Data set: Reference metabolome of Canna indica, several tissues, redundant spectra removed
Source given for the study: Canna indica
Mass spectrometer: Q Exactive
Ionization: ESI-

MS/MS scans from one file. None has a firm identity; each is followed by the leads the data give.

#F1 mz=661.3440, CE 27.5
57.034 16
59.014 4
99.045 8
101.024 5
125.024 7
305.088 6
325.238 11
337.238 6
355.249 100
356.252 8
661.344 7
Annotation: Tentative composition C32H53O14-.

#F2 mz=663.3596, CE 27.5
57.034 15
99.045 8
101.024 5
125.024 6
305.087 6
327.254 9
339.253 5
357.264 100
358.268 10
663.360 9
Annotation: Tentative composition C32H55O14-.

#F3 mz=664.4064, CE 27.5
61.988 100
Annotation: Tentative composition C36H58NO10-.

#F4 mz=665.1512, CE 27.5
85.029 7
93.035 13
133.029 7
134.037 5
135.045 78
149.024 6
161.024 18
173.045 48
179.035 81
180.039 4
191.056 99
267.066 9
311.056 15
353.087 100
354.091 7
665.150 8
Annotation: Ion formula C33H29O15-; adduct and structure open. Likely class: Organooxygen compounds.
Peak formulas, by exact mass: 85.029: C4H5O2-; 93.035: C6H5O-; 133.029: C8H5O2-; 135.045: C8H7O2-; 149.024: C8H5O3-; 161.024: C9H5O3-; 173.045: C7H9O5-; 179.035: C9H7O4-; 191.056: C7H11O6-; 665.150: C33H29O15- precursor

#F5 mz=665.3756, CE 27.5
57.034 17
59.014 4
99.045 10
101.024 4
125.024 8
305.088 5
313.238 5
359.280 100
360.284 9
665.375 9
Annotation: Fragments with one fitting formula: 125.024 C6H5O3-, 99.045 C5H7O2-, 57.034 C3H5O-. No formula scored well. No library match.

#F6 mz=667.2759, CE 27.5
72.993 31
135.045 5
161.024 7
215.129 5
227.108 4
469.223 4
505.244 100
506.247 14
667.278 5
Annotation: Tentative composition C36H43O12-.

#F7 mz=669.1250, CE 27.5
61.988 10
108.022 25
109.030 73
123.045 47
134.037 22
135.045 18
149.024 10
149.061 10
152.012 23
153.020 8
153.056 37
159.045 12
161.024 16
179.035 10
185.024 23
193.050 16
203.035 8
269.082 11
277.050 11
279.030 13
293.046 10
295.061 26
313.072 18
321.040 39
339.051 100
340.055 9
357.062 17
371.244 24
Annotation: Fragments with one fitting formula: 123.045 C7H7O2-, 109.030 C6H5O2-. No formula scored well. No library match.

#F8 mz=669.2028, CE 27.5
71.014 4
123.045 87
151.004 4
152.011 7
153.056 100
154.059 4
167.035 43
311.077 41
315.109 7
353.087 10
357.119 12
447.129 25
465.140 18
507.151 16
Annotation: Tentative composition C30H37O17-.
Peak formulas, by exact mass: 71.014: C3H3O2-; 123.045: C7H7O2-; 153.056: C8H9O3-; 167.035: C8H7O4-

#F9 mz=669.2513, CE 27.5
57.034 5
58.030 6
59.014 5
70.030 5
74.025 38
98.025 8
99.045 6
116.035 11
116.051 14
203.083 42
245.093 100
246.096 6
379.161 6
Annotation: Fragments with one fitting formula: 116.051 C8H6N-, 116.035 C4H6NO3-, 99.045 C5H7O2-, 98.025 C4H4NO2-, 74.025 C2H4NO2-, 70.030 C3H4NO-, 58.030 C2H4NO-, 57.034 C3H5O-. No formula scored well. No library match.

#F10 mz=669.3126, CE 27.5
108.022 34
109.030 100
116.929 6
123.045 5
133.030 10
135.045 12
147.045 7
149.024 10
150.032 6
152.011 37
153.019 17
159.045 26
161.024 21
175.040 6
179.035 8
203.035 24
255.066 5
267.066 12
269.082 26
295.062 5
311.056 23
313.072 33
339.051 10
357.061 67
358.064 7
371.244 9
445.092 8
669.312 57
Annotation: Tentative composition C33H49O14-.
Peak formulas, by exact mass: 108.022: C6H4O2-•; 109.030: C6H5O2-; 123.045: C7H7O2-; 133.030: C8H5O2-; 135.045: C8H7O2-; 147.045: C9H7O2-; 149.024: C8H5O3-; 152.011: C7H4O4-•; 153.019: C7H5O4-; 159.045: C10H7O2-; 161.024: C9H5O3-; 175.040: C10H7O3-; 179.035: C9H7O4-; 203.035: C11H7O4-; 267.066: C16H11O4-; 295.062: C17H11O5-; 669.312: C33H49O14- precursor

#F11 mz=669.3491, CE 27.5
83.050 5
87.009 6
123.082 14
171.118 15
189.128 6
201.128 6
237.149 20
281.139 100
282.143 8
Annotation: Fragments with one fitting formula: 123.082 C8H11O-, 87.009 C3H3O3-. No formula scored well. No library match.

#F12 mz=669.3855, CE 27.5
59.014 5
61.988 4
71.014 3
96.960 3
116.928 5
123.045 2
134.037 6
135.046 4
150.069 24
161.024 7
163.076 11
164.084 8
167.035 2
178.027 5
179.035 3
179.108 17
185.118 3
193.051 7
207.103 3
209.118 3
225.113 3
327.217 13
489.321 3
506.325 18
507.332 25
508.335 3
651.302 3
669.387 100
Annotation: Ion formula C35H57O12-; adduct and structure open.
Peak formulas, by exact mass: 59.014: C2H3O2-; 71.014: C3H3O2-; 123.045: C7H7O2-; 134.037: C8H6O2-•; 135.046: C8H7O2-; 150.069: C9H10O2-•; 161.024: C9H5O3-; 163.076: C10H11O2-; 164.084: C10H12O2-•; 167.035: C8H7O4-; 178.027: C9H6O4-•; 179.035: C9H7O4-; 179.108: C11H15O2-; 185.118: C10H17O3-; 193.051: C10H9O4-; 207.103: C12H15O3-; 209.118: C12H17O3-; 669.387: C35H57O12- precursor

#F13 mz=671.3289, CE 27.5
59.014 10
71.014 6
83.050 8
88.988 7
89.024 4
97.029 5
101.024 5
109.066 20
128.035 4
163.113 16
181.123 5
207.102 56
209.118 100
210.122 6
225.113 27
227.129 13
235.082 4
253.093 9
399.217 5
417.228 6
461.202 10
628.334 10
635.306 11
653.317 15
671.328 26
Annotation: Ion C33H51O14-, likely [M-H]- of C33H52O14; structure open.
Peak formulas, by exact mass: 59.014: C2H3O2-; 71.014: C3H3O2-; 83.050: C5H7O-; 88.988: C2HO4-; 89.024: C3H5O3-; 97.029: C5H5O2-; 101.024: C4H5O3-; 109.066: C7H9O-; 163.113: C11H15O-; 181.123: C11H17O2-; 207.102: C12H15O3-; 209.118: C12H17O3-; 225.113: C12H17O4-; 671.328: C33H51O14- precursor

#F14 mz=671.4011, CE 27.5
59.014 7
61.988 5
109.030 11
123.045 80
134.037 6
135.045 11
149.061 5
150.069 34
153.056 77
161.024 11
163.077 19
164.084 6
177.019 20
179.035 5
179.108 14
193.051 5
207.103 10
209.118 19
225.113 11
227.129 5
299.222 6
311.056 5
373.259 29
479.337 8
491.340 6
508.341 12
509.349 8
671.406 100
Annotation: Tentative composition C35H59O12-.
Peak formulas, by exact mass: 59.014: C2H3O2-; 109.030: C6H5O2-; 123.045: C7H7O2-; 135.045: C8H7O2-; 149.061: C9H9O2-; 150.069: C9H10O2-•; 153.056: C8H9O3-; 161.024: C9H5O3-; 163.077: C10H11O2-; 177.019: C9H5O4-; 179.035: C9H7O4-; 179.108: C11H15O2-; 193.051: C10H9O4-; 207.103: C12H15O3-; 209.118: C12H17O3-; 225.113: C12H17O4-; 227.129: C12H19O4-; 491.340: C29H47O6-; 508.341: C29H48O7-•; 509.349: C29H49O7-; 671.406: C35H59O12- precursor

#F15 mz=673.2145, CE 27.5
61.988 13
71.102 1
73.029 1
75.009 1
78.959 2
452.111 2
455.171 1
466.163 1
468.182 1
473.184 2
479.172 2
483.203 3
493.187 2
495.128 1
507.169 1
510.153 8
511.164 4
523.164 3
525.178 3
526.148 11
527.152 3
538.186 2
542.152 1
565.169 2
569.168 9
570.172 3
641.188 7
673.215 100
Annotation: Neutral losses: C6H10O5 to 511.164. Fragments with one fitting formula: 75.009 C2H3O3-, 73.029 C3H5O2-. No formula scored well. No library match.

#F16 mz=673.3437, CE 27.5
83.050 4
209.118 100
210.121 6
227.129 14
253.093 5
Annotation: Likely the lipid MGDG 24:4;O4 (C33H54O14, [M-H]-).
Peak formulas, by exact mass: 83.050: C5H7O-; 209.118: C12H17O3-

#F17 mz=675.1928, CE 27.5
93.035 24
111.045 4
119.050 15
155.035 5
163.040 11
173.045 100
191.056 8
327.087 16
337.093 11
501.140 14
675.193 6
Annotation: Ion C32H35O16-, likely [M-H]- of C32H36O16; structure open.
Peak formulas, by exact mass: 93.035: C6H5O-; 111.045: C6H7O2-; 119.050: C8H7O-; 155.035: C7H7O4-; 163.040: C9H7O3-; 173.045: C7H9O5-; 191.056: C7H11O6-; 675.193: C32H35O16- precursor

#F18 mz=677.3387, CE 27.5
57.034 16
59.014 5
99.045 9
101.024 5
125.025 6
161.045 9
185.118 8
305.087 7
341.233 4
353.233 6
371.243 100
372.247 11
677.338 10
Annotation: Ion C32H53O15-, likely [M-H]- of C32H54O15; structure open.

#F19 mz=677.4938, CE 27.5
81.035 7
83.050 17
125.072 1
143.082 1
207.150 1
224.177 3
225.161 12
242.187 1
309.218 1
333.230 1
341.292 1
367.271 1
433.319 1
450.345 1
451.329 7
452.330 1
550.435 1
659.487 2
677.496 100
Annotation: Tentative composition C36H65N6O6-.
Peak formulas, by exact mass: 81.035: C5H5O-; 83.050: C5H7O-; 125.072: C6H9N2O-; 143.082: C6H11N2O2-; 225.161: C12H21N2O2-; 242.187: C12H24N3O2-; 433.319: C24H41N4O3-; 450.345: C24H44N5O3-; 550.435: C30H56N5O4-; 659.487: C36H63N6O5- (loss of H2O); 677.496: C36H65N6O6- precursor
